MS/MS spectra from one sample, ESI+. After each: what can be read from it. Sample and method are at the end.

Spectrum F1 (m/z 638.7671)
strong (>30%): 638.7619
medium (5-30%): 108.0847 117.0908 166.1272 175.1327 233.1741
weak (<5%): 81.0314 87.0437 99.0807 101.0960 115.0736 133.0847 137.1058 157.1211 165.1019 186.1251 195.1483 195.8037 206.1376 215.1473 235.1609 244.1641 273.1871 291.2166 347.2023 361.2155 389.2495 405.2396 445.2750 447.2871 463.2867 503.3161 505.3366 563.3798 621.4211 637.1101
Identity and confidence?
By mass alone: 165.1019 C9H13N2O+, 117.0908 C6H13O2+, 101.0960 C6H13O+, 99.0807 C6H11O+, 87.0437 C4H7O2+. Eluted at 8.8 min.

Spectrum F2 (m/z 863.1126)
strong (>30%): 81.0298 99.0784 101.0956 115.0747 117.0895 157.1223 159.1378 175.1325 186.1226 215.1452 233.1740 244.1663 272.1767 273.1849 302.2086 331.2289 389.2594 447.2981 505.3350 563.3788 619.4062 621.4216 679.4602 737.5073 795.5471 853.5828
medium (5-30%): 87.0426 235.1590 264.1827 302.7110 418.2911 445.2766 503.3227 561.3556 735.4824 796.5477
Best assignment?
By mass alone: 159.1378 C9H19O2+, 115.0747 C6H11O2+, 101.0956 C6H13O+. Eluted at 8.8 min.

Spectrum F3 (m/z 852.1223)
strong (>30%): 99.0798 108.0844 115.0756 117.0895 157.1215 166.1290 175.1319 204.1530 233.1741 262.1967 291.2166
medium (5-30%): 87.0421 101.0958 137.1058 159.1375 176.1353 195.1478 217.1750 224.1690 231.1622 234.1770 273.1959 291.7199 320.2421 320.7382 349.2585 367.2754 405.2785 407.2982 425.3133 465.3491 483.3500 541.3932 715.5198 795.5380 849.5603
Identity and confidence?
By mass alone: 159.1375 C9H19O2+, 157.1215 C9H17O2+, 101.0958 C6H13O+, 99.0798 C6H11O+. Eluted at 8.8 min.

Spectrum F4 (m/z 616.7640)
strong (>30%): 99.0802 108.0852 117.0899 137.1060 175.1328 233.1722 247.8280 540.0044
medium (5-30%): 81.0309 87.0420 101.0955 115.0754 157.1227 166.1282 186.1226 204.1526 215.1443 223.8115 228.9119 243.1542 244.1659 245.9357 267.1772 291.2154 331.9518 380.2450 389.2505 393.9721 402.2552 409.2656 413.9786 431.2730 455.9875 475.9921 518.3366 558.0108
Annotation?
Likely inorganic or metal-containing ion. This scan alone may not settle the call. (p = 0.77). Eluted at 8.9 min.

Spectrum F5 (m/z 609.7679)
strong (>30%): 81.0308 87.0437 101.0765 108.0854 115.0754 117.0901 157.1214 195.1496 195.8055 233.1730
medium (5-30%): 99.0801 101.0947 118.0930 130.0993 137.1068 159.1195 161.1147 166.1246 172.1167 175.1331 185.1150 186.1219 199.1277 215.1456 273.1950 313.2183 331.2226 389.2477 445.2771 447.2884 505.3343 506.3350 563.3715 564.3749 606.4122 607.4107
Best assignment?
By mass alone: 157.1214 C9H17O2+, 137.1068 C8H13N2+, 115.0754 C6H11O2+, 99.0801 C6H11O+, 87.0437 C4H7O2+. Eluted at 8.9 min.

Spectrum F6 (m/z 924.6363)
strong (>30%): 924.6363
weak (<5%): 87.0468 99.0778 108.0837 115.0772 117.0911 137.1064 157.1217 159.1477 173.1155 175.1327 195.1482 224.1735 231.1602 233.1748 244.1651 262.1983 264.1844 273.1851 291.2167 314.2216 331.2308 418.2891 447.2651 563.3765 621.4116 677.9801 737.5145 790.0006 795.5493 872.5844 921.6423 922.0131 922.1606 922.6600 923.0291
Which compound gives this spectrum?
By mass alone: 157.1217 C9H17O2+, 137.1064 C8H13N2+, 117.0911 C6H13O2+. Eluted at 8.9 min.

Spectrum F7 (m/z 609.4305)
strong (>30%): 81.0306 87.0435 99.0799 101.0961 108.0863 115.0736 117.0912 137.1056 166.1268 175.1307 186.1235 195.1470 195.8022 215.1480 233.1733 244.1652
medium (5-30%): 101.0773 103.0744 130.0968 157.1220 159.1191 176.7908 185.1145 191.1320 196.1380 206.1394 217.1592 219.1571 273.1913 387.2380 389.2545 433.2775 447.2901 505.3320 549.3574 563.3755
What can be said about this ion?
By mass alone: 157.1220 C9H17O2+, 130.0968 C5H12N3O+, 117.0912 C6H13O2+, 101.0961 C6H13O+, 99.0799 C6H11O+, 87.0435 C4H7O2+. Eluted at 8.9 min.

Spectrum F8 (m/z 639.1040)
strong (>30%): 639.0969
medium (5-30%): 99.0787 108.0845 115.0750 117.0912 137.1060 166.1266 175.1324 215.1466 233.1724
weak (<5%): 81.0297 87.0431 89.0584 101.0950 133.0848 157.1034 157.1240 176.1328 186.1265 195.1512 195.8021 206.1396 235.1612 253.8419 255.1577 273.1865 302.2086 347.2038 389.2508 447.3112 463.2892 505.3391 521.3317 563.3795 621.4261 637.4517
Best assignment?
By mass alone: 137.1060 C8H13N2+, 115.0750 C6H11O2+, 87.0431 C4H7O2+. Eluted at 8.8 min.

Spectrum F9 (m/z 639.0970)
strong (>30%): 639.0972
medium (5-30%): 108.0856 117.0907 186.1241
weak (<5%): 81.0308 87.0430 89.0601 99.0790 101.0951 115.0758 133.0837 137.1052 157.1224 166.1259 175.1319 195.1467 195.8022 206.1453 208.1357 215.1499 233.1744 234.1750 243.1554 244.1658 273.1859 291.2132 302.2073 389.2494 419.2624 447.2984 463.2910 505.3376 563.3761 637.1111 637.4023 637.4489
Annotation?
By mass alone: 117.0907 C6H13O2+, 87.0430 C4H7O2+. Eluted at 8.9 min.

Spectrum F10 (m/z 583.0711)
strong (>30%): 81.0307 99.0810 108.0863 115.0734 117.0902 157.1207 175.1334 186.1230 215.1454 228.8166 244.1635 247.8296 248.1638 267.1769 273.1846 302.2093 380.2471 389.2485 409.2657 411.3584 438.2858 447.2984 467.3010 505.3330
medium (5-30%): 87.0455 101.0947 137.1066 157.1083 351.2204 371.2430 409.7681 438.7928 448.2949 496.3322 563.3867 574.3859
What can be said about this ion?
By mass alone: 137.1066 C8H13N2+, 117.0902 C6H13O2+. Eluted at 8.8 min.

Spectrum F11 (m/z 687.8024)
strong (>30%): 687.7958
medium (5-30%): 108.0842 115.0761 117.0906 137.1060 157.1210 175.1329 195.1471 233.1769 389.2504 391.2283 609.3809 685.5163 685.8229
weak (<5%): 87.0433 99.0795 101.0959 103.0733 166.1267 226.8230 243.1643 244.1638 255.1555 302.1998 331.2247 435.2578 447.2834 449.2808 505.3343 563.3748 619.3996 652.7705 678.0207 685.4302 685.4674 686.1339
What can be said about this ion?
By mass alone: 137.1060 C8H13N2+, 117.0906 C6H13O2+, 101.0959 C6H13O+, 87.0433 C4H7O2+. Eluted at 8.9 min.

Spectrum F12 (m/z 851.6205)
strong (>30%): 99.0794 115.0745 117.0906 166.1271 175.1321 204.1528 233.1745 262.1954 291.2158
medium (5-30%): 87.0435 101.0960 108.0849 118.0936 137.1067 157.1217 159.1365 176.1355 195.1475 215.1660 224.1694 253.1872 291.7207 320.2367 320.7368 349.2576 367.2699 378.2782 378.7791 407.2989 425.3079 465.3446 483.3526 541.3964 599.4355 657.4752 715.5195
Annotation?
By mass alone: 157.1217 C9H17O2+, 137.1067 C8H13N2+, 117.0906 C6H13O2+, 101.0960 C6H13O+, 87.0435 C4H7O2+. Eluted at 8.8 min.

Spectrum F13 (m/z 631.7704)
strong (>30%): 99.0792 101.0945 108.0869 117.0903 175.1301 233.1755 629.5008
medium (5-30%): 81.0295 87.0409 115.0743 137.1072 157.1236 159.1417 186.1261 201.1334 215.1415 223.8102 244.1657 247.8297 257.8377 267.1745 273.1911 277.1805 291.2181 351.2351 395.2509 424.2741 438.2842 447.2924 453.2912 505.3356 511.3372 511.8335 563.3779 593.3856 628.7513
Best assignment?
By mass alone: 137.1072 C8H13N2+, 117.0903 C6H13O2+. Eluted at 8.8 min.

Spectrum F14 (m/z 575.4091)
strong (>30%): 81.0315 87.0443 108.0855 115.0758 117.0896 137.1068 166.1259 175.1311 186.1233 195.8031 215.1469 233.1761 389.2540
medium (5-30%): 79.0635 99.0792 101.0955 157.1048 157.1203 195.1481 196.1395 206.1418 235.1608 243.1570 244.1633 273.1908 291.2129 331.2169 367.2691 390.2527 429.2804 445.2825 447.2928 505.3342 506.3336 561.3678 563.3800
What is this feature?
By mass alone: 137.1068 C8H13N2+, 101.0955 C6H13O+, 87.0443 C4H7O2+. Eluted at 8.8 min.

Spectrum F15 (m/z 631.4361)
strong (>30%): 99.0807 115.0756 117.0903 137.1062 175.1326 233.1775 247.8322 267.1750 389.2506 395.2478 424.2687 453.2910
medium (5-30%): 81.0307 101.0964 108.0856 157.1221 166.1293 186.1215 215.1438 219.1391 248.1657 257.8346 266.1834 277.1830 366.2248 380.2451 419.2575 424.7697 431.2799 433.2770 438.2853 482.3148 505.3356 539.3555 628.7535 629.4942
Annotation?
By mass alone: 157.1221 C9H17O2+, 137.1062 C8H13N2+, 117.0903 C6H13O2+, 99.0807 C6H11O+. Eluted at 8.9 min.

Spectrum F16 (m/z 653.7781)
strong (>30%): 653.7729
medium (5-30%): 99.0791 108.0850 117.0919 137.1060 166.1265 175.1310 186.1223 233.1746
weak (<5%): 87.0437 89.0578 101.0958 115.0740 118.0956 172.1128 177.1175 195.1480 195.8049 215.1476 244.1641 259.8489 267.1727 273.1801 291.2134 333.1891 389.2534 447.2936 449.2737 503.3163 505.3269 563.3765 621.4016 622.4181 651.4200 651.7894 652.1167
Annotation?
By mass alone: 137.1060 C8H13N2+, 101.0958 C6H13O+, 87.0437 C4H7O2+. Eluted at 8.8 min.
